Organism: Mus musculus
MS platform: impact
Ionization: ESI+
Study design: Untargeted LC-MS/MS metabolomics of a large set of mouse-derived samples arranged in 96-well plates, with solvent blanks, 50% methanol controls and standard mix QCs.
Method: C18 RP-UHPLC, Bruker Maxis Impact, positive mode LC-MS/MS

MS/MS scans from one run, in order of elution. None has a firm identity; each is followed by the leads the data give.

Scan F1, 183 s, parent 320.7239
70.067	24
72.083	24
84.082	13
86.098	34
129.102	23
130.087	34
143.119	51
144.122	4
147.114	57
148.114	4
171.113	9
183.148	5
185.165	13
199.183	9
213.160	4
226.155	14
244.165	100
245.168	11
Low-mass fragments fit 84.082 C5H10N+. No formula scored well. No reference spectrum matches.

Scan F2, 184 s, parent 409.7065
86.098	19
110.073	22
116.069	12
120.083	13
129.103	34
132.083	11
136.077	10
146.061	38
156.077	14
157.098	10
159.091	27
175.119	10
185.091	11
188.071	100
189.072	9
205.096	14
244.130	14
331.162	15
Low-mass fragments fit 156.077 C6H10N3O2+, 136.077 C8H10NO+, 129.103 C6H13N2O+. No formula scored well. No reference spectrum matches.

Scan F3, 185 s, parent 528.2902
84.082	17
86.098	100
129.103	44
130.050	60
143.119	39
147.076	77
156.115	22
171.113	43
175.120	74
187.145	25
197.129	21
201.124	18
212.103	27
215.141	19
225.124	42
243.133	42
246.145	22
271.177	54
Best ion formula, uncertain: C21H38N9O7+. This spectrum alone may not be enough to confirm it. Confidence 0.56.

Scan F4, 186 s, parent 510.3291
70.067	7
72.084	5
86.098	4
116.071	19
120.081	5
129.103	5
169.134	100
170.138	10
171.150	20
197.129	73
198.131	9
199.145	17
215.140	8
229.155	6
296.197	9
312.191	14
[M+H]+ of C25H43N5O6; a weak lead is CC(C)C(N)C(=O)NC(C(=O)N1CCCC1C(=O)NC(C(=O)N1CCCC1C(=O)O)C(C)C)C(C)C or something close to it. Confidence 0.69.
Chance of each structure for C25H43N5O6 [M+H]+: CC(C)C(N)C(=O)NC(C(=O)N1CCCC1C(=O)NC(C(=O)N1CCCC1C(=O)O)C(C)C)C(C)C 0.69 | not listed 0.31

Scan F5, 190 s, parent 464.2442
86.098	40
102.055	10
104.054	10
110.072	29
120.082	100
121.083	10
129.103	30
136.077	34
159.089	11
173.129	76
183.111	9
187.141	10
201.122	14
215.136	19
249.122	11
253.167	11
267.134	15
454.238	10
Low-mass fragments fit 120.082 C8H10N+, 102.055 C4H8NO2+. Often a marker: 120.082 (phenylalanine immonium); isomers are possible. No formula scored well. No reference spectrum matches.

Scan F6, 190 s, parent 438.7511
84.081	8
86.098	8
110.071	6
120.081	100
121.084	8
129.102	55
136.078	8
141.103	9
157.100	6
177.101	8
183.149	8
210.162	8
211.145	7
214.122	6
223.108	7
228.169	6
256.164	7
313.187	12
Low-mass fragments fit 141.103 C7H13N2O+, 120.081 C8H10N+, 110.071 C5H8N3+, 84.081 C5H10N+. Often a marker: 120.081 (phenylalanine immonium); isomers are possible. No formula scored well. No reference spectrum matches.

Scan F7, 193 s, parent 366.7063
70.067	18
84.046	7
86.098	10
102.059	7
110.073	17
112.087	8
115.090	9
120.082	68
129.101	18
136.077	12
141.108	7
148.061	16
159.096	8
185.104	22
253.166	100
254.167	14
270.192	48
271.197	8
Low-mass fragments fit 120.082 C8H10N+, 112.087 C5H10N3+. Often a marker: 120.082 (phenylalanine immonium); isomers are possible. No formula scored well. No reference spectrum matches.

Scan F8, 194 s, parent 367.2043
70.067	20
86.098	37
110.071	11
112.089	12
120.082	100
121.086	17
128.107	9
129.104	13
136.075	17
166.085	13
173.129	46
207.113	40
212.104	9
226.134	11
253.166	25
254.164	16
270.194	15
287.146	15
Low-mass fragments fit 120.082 C8H10N+, 110.071 C5H8N3+. Often a marker: 120.082 (phenylalanine immonium); isomers are possible. No formula scored well. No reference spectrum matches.

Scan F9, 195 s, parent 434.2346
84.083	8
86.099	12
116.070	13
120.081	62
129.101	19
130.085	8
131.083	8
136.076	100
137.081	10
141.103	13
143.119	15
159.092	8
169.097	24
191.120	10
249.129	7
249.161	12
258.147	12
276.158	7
Low-mass fragments fit 143.119 C7H15N2O+, 141.103 C7H13N2O+, 136.076 C8H10NO+, 120.081 C8H10N+, 116.070 C5H10NO2+. Often a marker: 136.076 (tyrosine immonium), 120.081 (phenylalanine immonium); isomers are possible. No formula scored well. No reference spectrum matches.

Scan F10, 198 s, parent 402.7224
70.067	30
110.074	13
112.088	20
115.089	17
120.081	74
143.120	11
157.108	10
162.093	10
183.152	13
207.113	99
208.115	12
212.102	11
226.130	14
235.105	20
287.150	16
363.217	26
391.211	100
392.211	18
Low-mass fragments fit 120.081 C8H10N+. Often a marker: 120.081 (phenylalanine immonium); isomers are possible. No formula scored well. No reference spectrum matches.

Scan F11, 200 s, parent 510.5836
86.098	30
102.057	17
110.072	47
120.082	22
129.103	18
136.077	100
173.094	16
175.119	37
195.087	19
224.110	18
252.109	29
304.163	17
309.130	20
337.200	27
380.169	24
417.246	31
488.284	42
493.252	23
Low-mass fragments fit 136.077 C8H10NO+, 129.103 C6H13N2O+, 120.082 C8H10N+, 110.072 C5H8N3+. Often a marker: 136.077 (tyrosine immonium), 120.082 (phenylalanine immonium), 110.072 (histidine immonium); isomers are possible. No formula scored well. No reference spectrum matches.

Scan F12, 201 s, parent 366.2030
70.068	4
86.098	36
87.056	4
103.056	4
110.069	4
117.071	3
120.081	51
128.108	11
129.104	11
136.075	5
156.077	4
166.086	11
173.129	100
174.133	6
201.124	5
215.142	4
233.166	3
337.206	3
[M+H]+ of C18H27N3O5; a weak lead is Ser-Leu-Phe, CC(C)CC(NC(=O)C(N)CO)C(=O)NC(Cc1ccccc1)C(=O)O or something close to it. Confidence 0.53.
Chance of each structure for C18H27N3O5 [M+H]+: Ser-Leu-Phe, CC(C)CC(NC(=O)C(N)CO)C(=O)NC(Cc1ccccc1)C(=O)O 0.26 | Ser-Ile-Phe, CCC(C)C(NC(=O)C(N)CO)C(=O)NC(Cc1ccccc1)C(=O)O 0.07 | not listed 0.67

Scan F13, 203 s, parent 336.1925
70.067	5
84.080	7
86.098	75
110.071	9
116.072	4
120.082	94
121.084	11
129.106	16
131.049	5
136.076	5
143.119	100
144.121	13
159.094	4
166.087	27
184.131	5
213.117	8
Peaks explained: 166.087 C9H12NO2+, 143.119 C7H15N2O+, 120.082 C8H10N+, 110.071 C5H8N3+. [M+H]+ of C17H25N3O4; a weak lead is Gly-Leu-Phe, CC(C)CC(NC(=O)CN)C(=O)NC(Cc1ccccc1)C(=O)O or something close to it. Confidence 0.52.
Chance of each structure for C17H25N3O4 [M+H]+: Gly-Leu-Phe, CC(C)CC(NC(=O)CN)C(=O)NC(Cc1ccccc1)C(=O)O 0.20 | Leu-Gly-Phe, CC(C)CC(N)C(=O)NCC(=O)NC(Cc1ccccc1)C(=O)O 0.06 | Gly-Ile-Phe, CCC(C)C(NC(=O)CN)C(=O)NC(Cc1ccccc1)C(=O)O 0.06 | Gly-Phe-Leu, CC(C)CC(NC(=O)C(Cc1ccccc1)NC(=O)CN)C(=O)O 0.03 | not listed 0.65

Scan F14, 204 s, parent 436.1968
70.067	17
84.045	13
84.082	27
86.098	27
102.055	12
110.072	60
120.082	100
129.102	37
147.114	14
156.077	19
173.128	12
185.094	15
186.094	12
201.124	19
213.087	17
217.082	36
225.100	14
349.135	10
Low-mass fragments fit 120.082 C8H10N+, 102.055 C4H8NO2+, 84.045 C4H6NO+. Often a marker: 120.082 (phenylalanine immonium); isomers are possible. No formula scored well. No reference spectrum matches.

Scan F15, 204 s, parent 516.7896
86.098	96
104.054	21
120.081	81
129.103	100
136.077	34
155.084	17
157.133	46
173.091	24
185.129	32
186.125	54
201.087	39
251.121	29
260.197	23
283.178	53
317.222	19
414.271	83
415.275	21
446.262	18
Low-mass fragments fit 136.077 C8H10NO+, 120.081 C8H10N+. Often a marker: 136.077 (tyrosine immonium), 120.081 (phenylalanine immonium); isomers are possible. No formula scored well. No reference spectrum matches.
